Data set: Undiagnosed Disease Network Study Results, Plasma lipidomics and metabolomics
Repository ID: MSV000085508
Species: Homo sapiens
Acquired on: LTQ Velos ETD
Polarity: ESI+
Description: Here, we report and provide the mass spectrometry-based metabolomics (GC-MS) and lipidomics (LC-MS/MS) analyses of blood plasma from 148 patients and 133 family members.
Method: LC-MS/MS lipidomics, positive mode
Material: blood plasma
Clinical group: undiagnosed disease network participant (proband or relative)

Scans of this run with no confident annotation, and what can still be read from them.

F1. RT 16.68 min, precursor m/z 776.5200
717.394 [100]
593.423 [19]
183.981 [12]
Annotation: Ion formula C42H76NNaO8P+; adduct and structure open. A better scan would help confirm this. Some main peaks are unassigned, so the spectrum may be mixed.

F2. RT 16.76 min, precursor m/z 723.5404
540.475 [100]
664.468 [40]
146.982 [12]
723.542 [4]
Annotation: Tentatively the lipid SM 34:2;O2 (C39H77N2O6P, [M+Na]+). (p = 0.55).
Peak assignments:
- 146.982 C2H5NaO4P+
- 540.475 C34H63NNaO2+ (loss of C5H14NO4P)
- 664.468 C36H68NNaO6P+ (loss of C3H9N)
- 723.542 C39H77N2NaO6P+ precursor

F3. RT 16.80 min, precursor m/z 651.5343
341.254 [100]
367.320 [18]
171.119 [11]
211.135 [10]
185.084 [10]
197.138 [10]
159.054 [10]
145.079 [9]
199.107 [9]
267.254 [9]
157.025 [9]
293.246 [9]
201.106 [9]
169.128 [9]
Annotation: Ion formula C43H71O4+; adduct and structure open. A better scan would help confirm this. Some main peaks are unassigned, so the spectrum may be mixed.

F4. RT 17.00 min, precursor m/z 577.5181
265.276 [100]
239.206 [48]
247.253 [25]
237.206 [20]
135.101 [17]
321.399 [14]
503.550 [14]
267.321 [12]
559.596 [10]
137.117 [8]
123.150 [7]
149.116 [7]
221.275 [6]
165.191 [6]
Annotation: Ion formula C37H69O4+; adduct and structure open. A better scan would help confirm this.

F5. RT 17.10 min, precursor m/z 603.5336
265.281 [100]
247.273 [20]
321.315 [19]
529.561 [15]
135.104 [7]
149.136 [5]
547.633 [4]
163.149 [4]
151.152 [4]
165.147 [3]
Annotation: Best ion formula, uncertain: C39H71O4+.

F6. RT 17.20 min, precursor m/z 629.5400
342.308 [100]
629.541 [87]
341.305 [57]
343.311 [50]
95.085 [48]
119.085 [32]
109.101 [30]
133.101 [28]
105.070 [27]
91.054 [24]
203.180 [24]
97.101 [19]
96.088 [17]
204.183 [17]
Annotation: Best ion formula, uncertain: C41H71O4+. The selected precursor is its M+2 isotope peak. (p = 0.84)

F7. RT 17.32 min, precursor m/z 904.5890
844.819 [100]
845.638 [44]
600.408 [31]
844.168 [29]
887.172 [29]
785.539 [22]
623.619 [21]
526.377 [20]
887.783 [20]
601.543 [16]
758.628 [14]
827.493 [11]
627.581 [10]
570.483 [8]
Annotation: Best ion formula, uncertain: C47H87NO13P+. Some main peaks are unassigned, so the spectrum may be mixed.

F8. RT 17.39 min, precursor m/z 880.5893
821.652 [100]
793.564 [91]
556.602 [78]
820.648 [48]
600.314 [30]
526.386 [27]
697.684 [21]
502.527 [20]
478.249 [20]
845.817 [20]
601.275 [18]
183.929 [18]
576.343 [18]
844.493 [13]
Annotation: Best ion formula, uncertain: C45H87NO13P+.
